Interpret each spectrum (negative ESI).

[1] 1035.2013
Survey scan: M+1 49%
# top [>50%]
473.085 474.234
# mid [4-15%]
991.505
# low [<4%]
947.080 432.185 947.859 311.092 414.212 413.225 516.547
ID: Tentative composition C48H43O26-. A better scan would help confirm this. Elutes at 3032 s. Energy setting: 35.

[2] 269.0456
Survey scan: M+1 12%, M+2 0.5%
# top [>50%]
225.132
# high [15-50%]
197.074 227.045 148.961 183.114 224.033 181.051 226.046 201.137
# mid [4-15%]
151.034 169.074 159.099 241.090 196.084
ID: Tentative composition C15H9O5-. Some main peaks are unassigned, so the spectrum may be mixed. Elutes at 3036 s. Energy setting: 35.

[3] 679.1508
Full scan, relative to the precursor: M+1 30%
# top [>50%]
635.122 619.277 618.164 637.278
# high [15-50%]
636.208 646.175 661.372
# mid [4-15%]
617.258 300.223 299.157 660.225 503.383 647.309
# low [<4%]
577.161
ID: Tentative composition C30H31O18-. A better scan would help confirm this. Some main peaks are unassigned, so the spectrum may be mixed. Elutes at 3045 s. Energy setting: 35.

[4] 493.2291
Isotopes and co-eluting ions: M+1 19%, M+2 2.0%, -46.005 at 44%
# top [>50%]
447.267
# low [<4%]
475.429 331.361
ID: Tentative composition C22H37O12-. This ion alone may not settle the call. Some main peaks are unassigned, so the spectrum may be mixed. Elutes at 3048 s. Energy setting: 35.

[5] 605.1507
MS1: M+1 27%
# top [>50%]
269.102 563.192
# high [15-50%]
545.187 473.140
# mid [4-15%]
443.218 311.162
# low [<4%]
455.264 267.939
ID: Tentative composition C28H29O15-. A better scan would help confirm this. Some main peaks are unassigned, so the spectrum may be mixed. Elutes at 3052 s. Energy setting: 35.

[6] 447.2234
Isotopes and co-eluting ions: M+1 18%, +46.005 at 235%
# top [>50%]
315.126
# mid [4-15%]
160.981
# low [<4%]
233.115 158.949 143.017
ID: Tentative composition C21H35O10-. A better scan would help confirm this. Elutes at 3055 s. Energy setting: 35.

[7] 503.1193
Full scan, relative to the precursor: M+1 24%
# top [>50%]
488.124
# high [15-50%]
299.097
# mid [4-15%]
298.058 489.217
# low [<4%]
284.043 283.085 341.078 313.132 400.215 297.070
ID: Tentative composition C24H23O12-. A better scan would help confirm this. Some main peaks are unassigned, so the spectrum may be mixed. Elutes at 3068 s. Energy setting: 35.

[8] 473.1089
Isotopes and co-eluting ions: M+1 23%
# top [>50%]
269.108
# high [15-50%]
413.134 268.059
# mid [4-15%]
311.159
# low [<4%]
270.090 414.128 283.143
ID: Ranked ion formulas (unconfirmed): C15H27N2O11P2- (100% of fragment height). Elutes at 3077 s. Energy setting: 35.

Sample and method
Listed for the study as a whole: Petroselinum crispum, blank sample
Acquired on: LTQ-FT (Thermo Fisher Scientific)
Run details: treatment: greenhouse grown; tissue: shoot; organism: Petroselinum crispum; cultivar: Paramount
Data set: LC-MS analysis of parsley
